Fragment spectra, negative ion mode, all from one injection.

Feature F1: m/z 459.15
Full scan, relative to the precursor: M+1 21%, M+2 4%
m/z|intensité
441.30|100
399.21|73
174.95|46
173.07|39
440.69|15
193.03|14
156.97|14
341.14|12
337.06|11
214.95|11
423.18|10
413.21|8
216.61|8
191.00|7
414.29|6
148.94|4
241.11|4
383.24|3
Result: Ion formula C20H27O12-; adduct and structure open. This scan alone may not settle the call. Elutes at 37.6 min. CE 35.

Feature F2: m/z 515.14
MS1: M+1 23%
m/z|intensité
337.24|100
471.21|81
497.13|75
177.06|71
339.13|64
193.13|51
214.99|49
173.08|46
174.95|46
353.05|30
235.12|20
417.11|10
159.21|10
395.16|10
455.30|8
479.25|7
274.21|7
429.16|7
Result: Best ion formula, uncertain: C22H27O14-. This spectrum alone may not be enough to confirm it. Elutes at 37.6 min. CE 35.

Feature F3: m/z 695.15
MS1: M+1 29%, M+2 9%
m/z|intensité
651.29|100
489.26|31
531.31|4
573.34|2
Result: Ion formula C30H31O19-; adduct and structure open. This scan alone may not settle the call. Elutes at 37.7 min. CE 35.

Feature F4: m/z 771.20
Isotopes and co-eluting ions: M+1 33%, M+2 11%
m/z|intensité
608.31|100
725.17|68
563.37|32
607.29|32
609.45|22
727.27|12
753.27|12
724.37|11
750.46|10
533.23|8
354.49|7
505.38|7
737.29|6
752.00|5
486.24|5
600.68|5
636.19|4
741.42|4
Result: Best ion formula, uncertain: C33H39O21-. This scan alone may not settle the call. Elutes at 37.7 min. CE 35.

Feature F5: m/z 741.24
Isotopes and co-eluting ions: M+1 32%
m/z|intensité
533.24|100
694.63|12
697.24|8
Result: Best ion formula, uncertain: C30H45O21-. This scan alone may not settle the call. Elutes at 37.8 min. CE 35.

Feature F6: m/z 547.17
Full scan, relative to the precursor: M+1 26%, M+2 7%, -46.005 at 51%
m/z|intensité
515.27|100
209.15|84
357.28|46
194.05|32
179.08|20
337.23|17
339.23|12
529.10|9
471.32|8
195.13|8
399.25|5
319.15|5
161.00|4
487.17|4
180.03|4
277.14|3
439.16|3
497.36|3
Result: Ion formula C23H31O15-; adduct and structure open. This scan alone may not settle the call. Elutes at 37.9 min. CE 35.

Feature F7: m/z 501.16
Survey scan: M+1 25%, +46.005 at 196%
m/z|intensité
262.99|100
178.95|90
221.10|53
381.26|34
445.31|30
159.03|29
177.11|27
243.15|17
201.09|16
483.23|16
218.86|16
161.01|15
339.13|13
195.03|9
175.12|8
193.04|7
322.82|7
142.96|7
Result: Best ion formula, uncertain: C22H29O13-. This ion alone may not settle the call. Elutes at 37.9 min. CE 35.

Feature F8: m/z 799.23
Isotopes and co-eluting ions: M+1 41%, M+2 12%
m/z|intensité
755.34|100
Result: Best ion formula, uncertain: C35H43O21-. This scan alone may not settle the call. Elutes at 37.9 min. CE 35.

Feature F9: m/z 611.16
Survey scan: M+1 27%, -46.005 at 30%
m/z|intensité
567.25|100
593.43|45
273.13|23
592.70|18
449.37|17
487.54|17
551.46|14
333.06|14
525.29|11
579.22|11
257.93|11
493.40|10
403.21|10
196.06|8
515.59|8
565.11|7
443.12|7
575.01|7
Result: Best ion formula, uncertain: C27H31O16-. This scan alone may not settle the call. Elutes at 37.9 min. CE 35.

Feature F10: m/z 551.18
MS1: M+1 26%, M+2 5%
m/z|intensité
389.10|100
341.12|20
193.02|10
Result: Likely formula C26H32O13 ([M-H]-, ion C26H31O13-). This scan alone may not settle the call. Elutes at 38.1 min. CE 35.
Chance of each structure for C26H32O13 [M-H]-: COc1cc(C=CC(=O)O)ccc1OC(CO)C(O)c1ccc(OC2OC(CO)C(O)C(O)C2O)c(OC)c1: 14%; COc1cc(C2OCC3(O)C(c4ccc(OC5OC(CO)C(O)C(O)C5O)c(OC)c4)OCC23O)ccc1O: 3%; none of these: 83%

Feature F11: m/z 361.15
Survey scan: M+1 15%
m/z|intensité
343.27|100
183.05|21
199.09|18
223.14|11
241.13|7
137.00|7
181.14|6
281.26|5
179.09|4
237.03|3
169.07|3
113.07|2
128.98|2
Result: Ion formula C16H25O9-; adduct and structure open. This scan alone may not settle the call. Elutes at 38.1 min. CE 35.

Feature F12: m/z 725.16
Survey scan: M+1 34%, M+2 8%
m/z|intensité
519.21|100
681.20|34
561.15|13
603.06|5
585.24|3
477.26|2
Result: Best ion formula, uncertain: C31H33O20-. This scan alone may not settle the call. Elutes at 38.2 min. CE 35.

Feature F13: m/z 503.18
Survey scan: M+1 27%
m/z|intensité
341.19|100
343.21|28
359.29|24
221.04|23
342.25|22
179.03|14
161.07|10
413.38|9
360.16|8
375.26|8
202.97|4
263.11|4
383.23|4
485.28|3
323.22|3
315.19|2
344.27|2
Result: Best ion formula, uncertain: C22H31O13-. This scan alone may not settle the call. Elutes at 38.2 min. CE 35.

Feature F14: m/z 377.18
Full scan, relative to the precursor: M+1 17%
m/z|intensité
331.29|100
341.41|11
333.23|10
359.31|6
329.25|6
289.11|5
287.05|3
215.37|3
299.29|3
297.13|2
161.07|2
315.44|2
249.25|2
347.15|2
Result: Best ion formula, uncertain: C17H29O9-. This scan alone may not settle the call. Elutes at 38.5 min. CE 35.

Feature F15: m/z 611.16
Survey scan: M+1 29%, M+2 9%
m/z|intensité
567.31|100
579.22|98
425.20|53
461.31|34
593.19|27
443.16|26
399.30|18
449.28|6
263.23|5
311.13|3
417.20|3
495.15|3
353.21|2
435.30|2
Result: Best ion formula, uncertain: C27H31O16-. This scan alone may not settle the call. Elutes at 38.5 min. CE 35.

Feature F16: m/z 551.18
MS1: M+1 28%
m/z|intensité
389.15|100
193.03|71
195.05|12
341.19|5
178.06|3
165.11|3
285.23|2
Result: Best ion formula, uncertain: C26H31O13-. This scan alone may not settle the call. Elutes at 38.6 min. CE 35.

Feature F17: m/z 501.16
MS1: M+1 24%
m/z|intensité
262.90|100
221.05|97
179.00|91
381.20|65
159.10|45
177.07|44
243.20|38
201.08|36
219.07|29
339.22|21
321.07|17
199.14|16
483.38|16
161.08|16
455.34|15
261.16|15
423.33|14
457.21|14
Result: Best ion formula, uncertain: C22H29O13-. This scan alone may not settle the call. Elutes at 38.6 min. CE 35.

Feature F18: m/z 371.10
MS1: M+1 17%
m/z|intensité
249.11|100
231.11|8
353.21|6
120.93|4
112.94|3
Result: Ion formula C16H19O10-; adduct and structure open. This scan alone may not settle the call. Elutes at 38.6 min. CE 35.

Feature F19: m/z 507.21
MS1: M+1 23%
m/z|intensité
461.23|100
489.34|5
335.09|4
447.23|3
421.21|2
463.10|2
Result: Ion formula C22H35O13-; adduct and structure open. This scan alone may not settle the call. Elutes at 38.8 min. CE 35.

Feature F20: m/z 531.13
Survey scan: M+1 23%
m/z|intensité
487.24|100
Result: Best ion formula, uncertain: C22H27O15-. This scan alone may not settle the call. Elutes at 38.9 min. CE 35.

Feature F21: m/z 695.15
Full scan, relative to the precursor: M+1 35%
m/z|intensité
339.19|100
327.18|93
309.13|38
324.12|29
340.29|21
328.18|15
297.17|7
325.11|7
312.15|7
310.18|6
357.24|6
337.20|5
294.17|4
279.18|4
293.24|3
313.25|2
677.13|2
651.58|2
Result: Best ion formula, uncertain: C30H31O19-. This scan alone may not settle the call. Elutes at 39.1 min. CE 35.

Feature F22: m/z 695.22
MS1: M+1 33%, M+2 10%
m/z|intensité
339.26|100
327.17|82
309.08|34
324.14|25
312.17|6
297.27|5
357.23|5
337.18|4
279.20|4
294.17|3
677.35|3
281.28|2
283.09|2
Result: Likely formula C32H40O17 ([M-H]-, ion C32H39O17-). This scan alone may not settle the call. Elutes at 39.3 min. CE 35.

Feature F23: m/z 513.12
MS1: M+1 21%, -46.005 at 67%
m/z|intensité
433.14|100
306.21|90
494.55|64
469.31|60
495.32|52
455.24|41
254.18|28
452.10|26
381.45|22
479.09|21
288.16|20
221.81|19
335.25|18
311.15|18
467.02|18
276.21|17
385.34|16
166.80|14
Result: Best ion formula, uncertain: C22H25O14-. This ion alone may not settle the call. Elutes at 39.4 min. CE 35.

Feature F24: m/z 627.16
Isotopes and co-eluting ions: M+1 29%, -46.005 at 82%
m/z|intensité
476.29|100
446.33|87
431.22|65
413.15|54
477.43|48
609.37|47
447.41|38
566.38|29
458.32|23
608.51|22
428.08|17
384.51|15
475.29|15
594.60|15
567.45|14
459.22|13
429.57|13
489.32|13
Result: Best ion formula, uncertain: C27H31O17-. This scan alone may not settle the call. Elutes at 39.5 min. CE 35.

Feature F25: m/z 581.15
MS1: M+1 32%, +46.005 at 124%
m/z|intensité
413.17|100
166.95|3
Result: Best ion formula, uncertain: C26H29O15-. This ion alone may not settle the call. Elutes at 39.6 min. CE 35.

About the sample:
Listed for the study as a whole: Petroselinum crispum, blank sample
Acquired on: LTQ-FT (Thermo Fisher Scientific)
Sample: tissue: root; cultivar: Paramount; treatment: cultivation shelf grown; organism: Petroselinum crispum
Title: LC-MS analysis of parsley
Repository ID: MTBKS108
